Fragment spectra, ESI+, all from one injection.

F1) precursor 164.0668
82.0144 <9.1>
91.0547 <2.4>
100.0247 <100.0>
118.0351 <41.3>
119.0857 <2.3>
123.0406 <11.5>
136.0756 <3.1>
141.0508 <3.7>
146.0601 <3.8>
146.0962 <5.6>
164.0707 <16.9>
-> Reads as magnesium adduct ion (MgC6H10N3O+). Observed at 128 s.

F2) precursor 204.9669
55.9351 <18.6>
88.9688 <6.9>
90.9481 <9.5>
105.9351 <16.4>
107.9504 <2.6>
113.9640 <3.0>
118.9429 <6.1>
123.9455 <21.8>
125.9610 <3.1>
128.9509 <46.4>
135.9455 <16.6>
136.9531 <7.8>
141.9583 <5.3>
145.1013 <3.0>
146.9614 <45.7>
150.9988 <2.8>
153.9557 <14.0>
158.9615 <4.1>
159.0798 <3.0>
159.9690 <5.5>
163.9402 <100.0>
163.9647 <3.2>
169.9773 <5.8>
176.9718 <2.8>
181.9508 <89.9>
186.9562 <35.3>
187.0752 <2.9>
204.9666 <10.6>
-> Reads as inorganic or metal-containing ion. Observed at 132 s.

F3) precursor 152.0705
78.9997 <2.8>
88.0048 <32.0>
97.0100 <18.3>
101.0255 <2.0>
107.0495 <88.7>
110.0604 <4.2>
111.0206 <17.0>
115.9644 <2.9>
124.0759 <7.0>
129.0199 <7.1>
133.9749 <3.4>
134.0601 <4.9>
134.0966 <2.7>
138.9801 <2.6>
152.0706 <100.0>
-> Ion formula probably C8H10NO2+. Observed at 133 s.
Assigned peaks: 107.0495 = C7H7O+ (loss of CH3NO); 110.0604 = C6H8NO+ (loss of C2H2O); 124.0759 = C7H10NO+ (loss of CO); 134.0601 = C8H8NO+ (loss of H2O); 152.0706 = precursor

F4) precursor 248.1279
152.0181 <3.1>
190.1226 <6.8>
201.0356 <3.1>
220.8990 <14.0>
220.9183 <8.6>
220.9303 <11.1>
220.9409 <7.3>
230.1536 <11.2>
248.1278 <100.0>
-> Ion formula C14H18NO3+; adduct and structure open. A better scan would help confirm this. Observed at 133 s.

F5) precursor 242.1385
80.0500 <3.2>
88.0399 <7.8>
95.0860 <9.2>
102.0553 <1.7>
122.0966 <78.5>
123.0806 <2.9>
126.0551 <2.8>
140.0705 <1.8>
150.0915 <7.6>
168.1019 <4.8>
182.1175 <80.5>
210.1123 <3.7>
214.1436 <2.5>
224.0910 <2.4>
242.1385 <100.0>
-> [M+H]+ of C12H19NO4; a weak lead is C=C(C)C1CNC(C(=O)OC)C1CC(=O)OC or something close to it. Observed at 137 s.
Ranked candidates for C12H19NO4 [M+H]+: 0.37 C=C(C)C1CNC(C(=O)OC)C1CC(=O)OC; 0.63 other
Assigned peaks: 88.0399 = C3H6NO2+ (loss of C9H14O2); 95.0860 = C7H11+ (loss of C5H9NO4); 122.0966 = C8H12N+ (loss of C4H8O4); 150.0915 = C9H12NO+ (loss of C3H8O3); 168.1019 = C9H14NO2+ (loss of C3H6O2); 182.1175 = C10H16NO2+ (loss of C2H4O2); 210.1123 = C11H16NO3+ (loss of CH4O); 242.1385 = precursor

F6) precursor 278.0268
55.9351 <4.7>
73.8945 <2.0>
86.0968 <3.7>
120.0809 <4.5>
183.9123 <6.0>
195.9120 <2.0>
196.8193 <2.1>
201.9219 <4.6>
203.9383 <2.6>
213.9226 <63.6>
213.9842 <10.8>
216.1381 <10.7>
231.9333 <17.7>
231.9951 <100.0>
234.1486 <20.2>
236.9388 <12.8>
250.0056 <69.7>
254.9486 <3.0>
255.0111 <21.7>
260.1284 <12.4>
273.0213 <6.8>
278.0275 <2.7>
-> Reads as metal adduct ion. Observed at 138 s.

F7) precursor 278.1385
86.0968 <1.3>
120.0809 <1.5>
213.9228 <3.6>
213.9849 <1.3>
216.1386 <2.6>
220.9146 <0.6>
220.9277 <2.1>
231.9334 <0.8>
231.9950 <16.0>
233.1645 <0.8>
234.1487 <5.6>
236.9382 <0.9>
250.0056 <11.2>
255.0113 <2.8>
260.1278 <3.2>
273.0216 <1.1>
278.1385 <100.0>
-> Ion formula probably C15H20NO4+. A better scan would help confirm this. Observed at 139 s.

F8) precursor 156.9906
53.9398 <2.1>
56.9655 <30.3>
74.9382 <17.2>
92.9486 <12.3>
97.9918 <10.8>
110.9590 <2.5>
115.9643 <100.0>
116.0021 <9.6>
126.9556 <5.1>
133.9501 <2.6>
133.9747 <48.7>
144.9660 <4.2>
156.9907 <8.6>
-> Reads as inorganic or metal-containing ion. Observed at 140 s.

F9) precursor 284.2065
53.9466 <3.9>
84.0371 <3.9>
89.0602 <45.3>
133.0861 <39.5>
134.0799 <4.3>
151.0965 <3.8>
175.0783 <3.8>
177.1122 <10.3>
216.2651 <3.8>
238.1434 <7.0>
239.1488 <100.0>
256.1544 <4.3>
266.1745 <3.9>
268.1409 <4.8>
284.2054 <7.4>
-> [M+NH4]+ of C12H26O6; best candidate, uncertain: 3,6,9,12,15-Pentaoxaheptadecan-1-ol, CCOCCOCCOCCOCCOCCO. Class: Organooxygen compounds. Observed at 141 s.
Ranked candidates for C12H26O6 [M+NH4]+: 0.53 3,6,9,12,15-Pentaoxaheptadecan-1-ol, CCOCCOCCOCCOCCOCCO; 0.47 other
Assigned peaks: 89.0602 = C4H9O2+ (loss of C8H21NO4); 133.0861 = C6H13O3+ (loss of C6H17NO3); 239.1488 = C10H23O6+ (loss of C2H7N); 284.2054 = precursor

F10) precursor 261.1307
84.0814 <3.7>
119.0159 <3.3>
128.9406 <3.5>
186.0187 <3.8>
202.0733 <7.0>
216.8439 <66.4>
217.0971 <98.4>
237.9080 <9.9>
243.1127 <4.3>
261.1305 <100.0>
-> Ion formula C10H22NaO6+; adduct and structure open. Another ion of the same compound would help confirm this. Much of the strong signal is not assigned to this ion. Observed at 144 s.

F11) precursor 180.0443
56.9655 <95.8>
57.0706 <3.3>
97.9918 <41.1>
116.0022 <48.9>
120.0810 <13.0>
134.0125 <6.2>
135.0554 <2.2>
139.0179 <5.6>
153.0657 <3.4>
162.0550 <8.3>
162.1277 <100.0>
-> Reads as calcium adduct ion (CaC6H10N3O+). Observed at 144 s.

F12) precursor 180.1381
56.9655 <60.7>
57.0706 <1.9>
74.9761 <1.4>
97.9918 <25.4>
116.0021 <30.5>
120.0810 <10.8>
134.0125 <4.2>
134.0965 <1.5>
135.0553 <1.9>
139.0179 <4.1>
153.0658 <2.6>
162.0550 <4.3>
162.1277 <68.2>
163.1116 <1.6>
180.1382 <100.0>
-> Ion formula C11H18NO+; adduct and structure open. Observed at 144 s.

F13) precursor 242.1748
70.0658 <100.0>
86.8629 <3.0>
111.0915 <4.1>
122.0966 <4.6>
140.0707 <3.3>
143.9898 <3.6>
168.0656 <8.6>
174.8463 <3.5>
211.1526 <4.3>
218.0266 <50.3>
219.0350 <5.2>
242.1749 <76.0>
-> Ion C13H24NO3+, likely [M+H]+ of C13H23NO3; structure open. Class: Carboxylic acids and derivatives. Observed at 145 s.
Assigned peaks: 70.0658 = C4H8N+ (loss of C9H16O3); 122.0966 = C8H12N+ (loss of C5H12O3); 242.1749 = precursor

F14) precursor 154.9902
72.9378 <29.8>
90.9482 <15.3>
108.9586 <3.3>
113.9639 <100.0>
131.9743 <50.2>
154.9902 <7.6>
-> Reads as inorganic or metal-containing ion. Observed at 147 s.

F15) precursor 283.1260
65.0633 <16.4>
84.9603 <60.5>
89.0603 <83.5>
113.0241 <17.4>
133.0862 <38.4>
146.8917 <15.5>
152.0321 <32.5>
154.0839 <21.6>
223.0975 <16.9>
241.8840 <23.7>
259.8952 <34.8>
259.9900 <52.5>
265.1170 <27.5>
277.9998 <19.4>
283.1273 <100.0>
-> Ion formula C11H20N2NaO5+; adduct and structure open. A better scan would help confirm this. Observed at 150 s.

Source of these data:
Source given for the study: environmental samples
Sample metadata: extract: PPL solid-phase extraction; method: laboratory 8; material: algae extract
Dataset: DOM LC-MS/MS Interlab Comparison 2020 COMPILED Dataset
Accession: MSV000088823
